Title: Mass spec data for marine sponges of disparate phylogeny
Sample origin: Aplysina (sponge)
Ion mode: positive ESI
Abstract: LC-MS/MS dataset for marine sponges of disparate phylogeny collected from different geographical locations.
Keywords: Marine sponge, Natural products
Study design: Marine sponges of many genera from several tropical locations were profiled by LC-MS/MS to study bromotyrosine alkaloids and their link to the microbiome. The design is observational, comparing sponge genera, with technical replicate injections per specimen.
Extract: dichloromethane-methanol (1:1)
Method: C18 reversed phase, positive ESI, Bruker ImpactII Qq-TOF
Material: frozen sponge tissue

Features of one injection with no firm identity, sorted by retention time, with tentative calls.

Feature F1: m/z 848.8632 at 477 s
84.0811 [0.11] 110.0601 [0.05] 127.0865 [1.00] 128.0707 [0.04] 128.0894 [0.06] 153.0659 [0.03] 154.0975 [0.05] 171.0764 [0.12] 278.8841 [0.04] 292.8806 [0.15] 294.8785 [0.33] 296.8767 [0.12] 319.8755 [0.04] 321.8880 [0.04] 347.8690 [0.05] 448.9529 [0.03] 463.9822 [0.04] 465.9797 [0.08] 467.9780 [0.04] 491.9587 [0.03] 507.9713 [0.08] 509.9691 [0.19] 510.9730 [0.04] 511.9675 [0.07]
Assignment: By mass alone: 171.0764 C7H11N2O3+, 84.0811 C5H10N+. Formula: undetermined. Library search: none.

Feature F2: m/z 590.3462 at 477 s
86.0970 [0.08](C5H12N+) 104.1072 [0.39](C5H14NO+) 124.9997 [0.06](C2H6O4P+) 184.0732 [1.00](C5H15NO4P+) 185.0762 [0.06] 572.3354 [0.37](C29H51NO8P+ loss of H2O) 573.3385 [0.13] 590.3458 [0.41](C29H53NO9P+ (precursor))
Assignment: C29H53NO9P+; most likely C29H52NO9P as [M+H]+. No structure assigned.
Structure candidates for C29H52NO9P [M+H]+, most likely first: CCCCCCC=CC1C2CC(OO2)C1CC=CCCCCC(=O)OC(CO)COP(=O)([O-])OCC[N+](C)(C)C (in silico), p=0.04; C=CC1(C)CC(=O)C2C3(C)CCCC(C)(C)C3C(O)C(OCC(COP(=O)([O-])OCC[N+](C)(C)C)OC)C2(C)O1, p=0.04; other, p=0.92

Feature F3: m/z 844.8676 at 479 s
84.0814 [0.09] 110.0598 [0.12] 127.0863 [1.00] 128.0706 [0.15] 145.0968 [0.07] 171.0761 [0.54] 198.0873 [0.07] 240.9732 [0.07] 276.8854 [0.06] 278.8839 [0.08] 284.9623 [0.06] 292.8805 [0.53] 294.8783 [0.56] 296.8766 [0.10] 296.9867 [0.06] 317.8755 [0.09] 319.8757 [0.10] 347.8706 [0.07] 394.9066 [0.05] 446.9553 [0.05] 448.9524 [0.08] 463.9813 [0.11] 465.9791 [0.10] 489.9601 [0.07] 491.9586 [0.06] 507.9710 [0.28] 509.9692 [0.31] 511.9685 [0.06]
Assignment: By mass alone: 171.0761 C7H11N2O3+, 145.0968 C6H13N2O2+, 84.0814 C5H10N+. Formula: undetermined. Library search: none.

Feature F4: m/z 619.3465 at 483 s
321.1667 [1.00](C16H26NaO5+) 322.1698 [0.15]
Assignment: Tentative composition C32H52NaO10+.

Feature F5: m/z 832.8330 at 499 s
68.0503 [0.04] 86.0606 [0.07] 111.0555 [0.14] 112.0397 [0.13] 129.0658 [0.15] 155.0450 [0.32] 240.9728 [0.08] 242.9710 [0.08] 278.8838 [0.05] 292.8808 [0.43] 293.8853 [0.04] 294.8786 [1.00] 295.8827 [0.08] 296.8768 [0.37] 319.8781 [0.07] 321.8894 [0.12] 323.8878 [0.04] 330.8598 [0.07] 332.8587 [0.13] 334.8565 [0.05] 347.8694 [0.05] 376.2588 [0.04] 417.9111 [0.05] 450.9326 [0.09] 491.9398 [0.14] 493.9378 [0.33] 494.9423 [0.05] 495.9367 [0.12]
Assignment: By mass alone: 155.0450 C6H7N2O3+, 129.0658 C5H9N2O2+, 112.0397 C5H6NO2+, 111.0555 C5H7N2O+, 86.0606 C4H8NO+. Formula: undetermined. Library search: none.

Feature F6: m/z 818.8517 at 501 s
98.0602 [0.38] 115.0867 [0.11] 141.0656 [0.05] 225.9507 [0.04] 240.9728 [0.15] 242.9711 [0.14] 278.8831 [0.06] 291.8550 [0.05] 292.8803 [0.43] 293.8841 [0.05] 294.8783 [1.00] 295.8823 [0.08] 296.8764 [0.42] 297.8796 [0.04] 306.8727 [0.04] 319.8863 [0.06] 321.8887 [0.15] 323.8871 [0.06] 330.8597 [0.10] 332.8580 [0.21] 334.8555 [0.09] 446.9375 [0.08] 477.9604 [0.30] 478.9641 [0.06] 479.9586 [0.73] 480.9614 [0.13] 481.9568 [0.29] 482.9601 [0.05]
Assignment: By mass alone: 141.0656 C6H9N2O2+, 115.0867 C5H11N2O+, 98.0602 C5H8NO+. Formula: undetermined. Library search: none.

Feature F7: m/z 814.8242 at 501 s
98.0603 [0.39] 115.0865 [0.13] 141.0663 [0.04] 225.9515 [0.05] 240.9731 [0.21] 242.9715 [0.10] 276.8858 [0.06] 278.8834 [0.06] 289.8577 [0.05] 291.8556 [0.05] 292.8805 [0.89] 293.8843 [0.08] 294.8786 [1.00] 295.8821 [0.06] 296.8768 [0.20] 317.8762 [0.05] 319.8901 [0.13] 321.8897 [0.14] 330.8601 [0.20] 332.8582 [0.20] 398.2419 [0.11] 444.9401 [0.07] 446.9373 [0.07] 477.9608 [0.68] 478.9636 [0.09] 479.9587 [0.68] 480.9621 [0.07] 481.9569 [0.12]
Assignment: By mass alone: 115.0865 C5H11N2O+, 98.0603 C5H8NO+. Formula: undetermined. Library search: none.

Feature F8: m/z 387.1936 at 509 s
71.0498 [0.03] 83.0496 [0.08](C5H7O+) 101.0599 [0.05](C5H9O2+) 115.0872 [0.04] 147.1169 [0.05](C11H15+) 175.0154 [1.00](C6H8O4P+) 176.0185 [0.06] 227.0466 [0.05](C10H12O4P+ loss of C9H20O2) 231.0781 [0.06](C10H16O4P+ loss of C9H16O2) 275.0681 [0.07](C11H16O6P+ loss of C8H16) 331.1306 [0.87](C15H24O6P+ loss of C4H8) 332.1340 [0.12] 387.1932 [0.75](C19H32O6P+ (precursor))
Assignment: Tentative composition C19H32O6P+.
Structure candidates for C19H31O6P [M+H]+, most likely first: CC(C)(C)c1ccc(OP2(=O)OCC(CO)(CO)CO2)c(C(C)(C)C)c1 (in silico), p=0.18; other, p=0.82

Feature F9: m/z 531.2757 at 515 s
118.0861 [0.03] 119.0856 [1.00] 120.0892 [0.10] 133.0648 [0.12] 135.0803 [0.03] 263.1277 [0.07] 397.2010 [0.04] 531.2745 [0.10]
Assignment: By mass alone: 119.0856 C9H11+. Formula candidates: C25H43N2O8S+ 0.14. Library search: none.

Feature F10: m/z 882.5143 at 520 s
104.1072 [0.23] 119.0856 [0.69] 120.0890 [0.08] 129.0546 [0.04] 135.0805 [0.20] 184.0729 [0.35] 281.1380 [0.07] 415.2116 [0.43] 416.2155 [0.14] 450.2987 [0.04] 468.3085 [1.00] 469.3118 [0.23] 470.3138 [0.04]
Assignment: By mass alone: 119.0856 C9H11+, 104.1072 C5H14NO+. Commonly read as 104.1072 (choline), though other structures fit. Formula: undetermined. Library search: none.

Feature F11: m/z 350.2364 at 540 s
108.0117 [0.05](C2H6NO2S+) 126.0220 [1.00](C2H8NO3S+) 350.2365 [0.10](C17H36NO4S+ (precursor))
Assignment: C17H36NO4S+; most likely C17H35NO4S as [M+H]+. No structure assigned. A better scan would help confirm this.

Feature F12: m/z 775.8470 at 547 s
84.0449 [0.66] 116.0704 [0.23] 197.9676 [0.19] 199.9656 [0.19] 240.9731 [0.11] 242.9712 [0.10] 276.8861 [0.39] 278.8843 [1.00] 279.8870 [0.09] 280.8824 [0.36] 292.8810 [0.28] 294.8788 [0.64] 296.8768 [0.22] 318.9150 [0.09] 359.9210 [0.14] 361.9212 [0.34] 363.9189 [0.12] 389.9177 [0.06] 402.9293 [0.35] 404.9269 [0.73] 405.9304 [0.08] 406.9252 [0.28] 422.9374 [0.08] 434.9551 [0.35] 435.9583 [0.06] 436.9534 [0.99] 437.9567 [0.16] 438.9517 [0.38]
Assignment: By mass alone: 116.0704 C5H10NO2+, 84.0449 C4H6NO+. Commonly read as 84.0449 (glutamate or glutamine fragment), though other structures fit. Formula: undetermined. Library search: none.

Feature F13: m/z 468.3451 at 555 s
86.0967 [0.07](C5H12N+) 104.1071 [0.36](C5H14NO+) 124.9998 [0.09](C2H6O4P+) 184.0734 [0.16](C5H15NO4P+) 296.2946 [1.00](C19H38NO+ loss of C4H13O5P) 297.2977 [0.20] 325.2737 [0.72](C20H37O3+ loss of C3H14NO3P) 326.2763 [0.19] 448.2832 [0.04] 466.2942 [0.14] 468.3444 [0.49](C23H51NO6P+ (precursor))
Assignment: A weak lead: LPC O-15:0, C23H50NO6P, [M+H]+. A better scan would help confirm this.

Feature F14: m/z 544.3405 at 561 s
86.0969 [0.12](C5H12N+) 104.1072 [0.44](C5H14NO+) 125.0000 [0.11](C2H6O4P+) 146.9825 [0.04] 166.0629 [0.03] 184.0734 [1.00](C5H15NO4P+) 185.0769 [0.06] 542.3229 [0.09] 544.3403 [0.86](C28H51NO7P+ (precursor))
Assignment: A weak lead: LPC 20:4, C28H50NO7P, [M+H]+.

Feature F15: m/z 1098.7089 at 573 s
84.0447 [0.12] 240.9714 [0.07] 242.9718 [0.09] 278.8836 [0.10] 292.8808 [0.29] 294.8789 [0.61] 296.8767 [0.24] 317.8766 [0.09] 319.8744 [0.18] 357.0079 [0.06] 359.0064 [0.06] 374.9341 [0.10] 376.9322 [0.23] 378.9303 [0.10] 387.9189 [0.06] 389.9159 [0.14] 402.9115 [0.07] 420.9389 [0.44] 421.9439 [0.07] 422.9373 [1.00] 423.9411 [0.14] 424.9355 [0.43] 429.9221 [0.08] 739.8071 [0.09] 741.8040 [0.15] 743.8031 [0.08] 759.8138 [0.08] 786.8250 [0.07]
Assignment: By mass alone: 84.0447 C4H6NO+. Formula: undetermined. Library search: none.

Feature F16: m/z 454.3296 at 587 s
76.0761 [0.08](C3H10NO+) 98.9845 [0.07](H4O4P+) 155.0111 [0.03](C3H8O5P+) 173.0205 [0.03](C3H10O6P+) 282.2802 [0.05](C18H36NO+ loss of C4H13O5P) 313.2735 [0.32](C19H37O3+ loss of C3H12NO3P) 314.2766 [0.06] 393.2401 [0.03] 409.2713 [0.04](C20H42O6P+ loss of C2H7N) 436.2816 [0.07] 436.3177 [0.06](C22H47NO5P+ loss of H2O) 452.3136 [0.06] 454.3284 [1.00](C22H49NO6P+ (precursor))
Assignment: A weak lead: LPE O-17:0, C22H48NO6P, [M+H]+.

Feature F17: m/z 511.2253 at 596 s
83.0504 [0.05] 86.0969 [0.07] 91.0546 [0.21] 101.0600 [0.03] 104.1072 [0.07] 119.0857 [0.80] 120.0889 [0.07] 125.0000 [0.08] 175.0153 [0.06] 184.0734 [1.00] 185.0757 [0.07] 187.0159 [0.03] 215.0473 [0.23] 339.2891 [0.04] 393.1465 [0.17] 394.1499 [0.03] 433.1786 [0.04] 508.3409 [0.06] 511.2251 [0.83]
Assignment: By mass alone: 119.0857 C9H11+, 104.1072 C5H14NO+, 91.0546 C7H7+, 86.0969 C5H12N+. Commonly read as 91.0546 (benzyl or tropylium), though other structures fit. Formula candidates: C21H40N2O8PS+ 0.10. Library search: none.

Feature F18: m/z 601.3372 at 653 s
98.9845 [0.09](H4O4P+) 155.0106 [0.10](C3H8O5P+) 341.3054 [1.00](C21H41O3+) 342.3087 [0.21] 565.3130 [0.05](C27H50O10P+ loss of 2 H2O) 583.3257 [0.11](C27H52O11P+ loss of H2O)
Assignment: Likely the lipid LPI 18:0 (C27H53O12P, [M+H]+).

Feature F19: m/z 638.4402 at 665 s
86.0968 [0.04](C5H12N+) 124.9999 [0.03] 184.0730 [1.00](C5H15NO4P+) 185.0762 [0.05] 638.4387 [0.35](C32H65NO9P+ (precursor))
Assignment: A weak lead: PC O-24:1;O2, C32H64NO9P, [M+H]+.
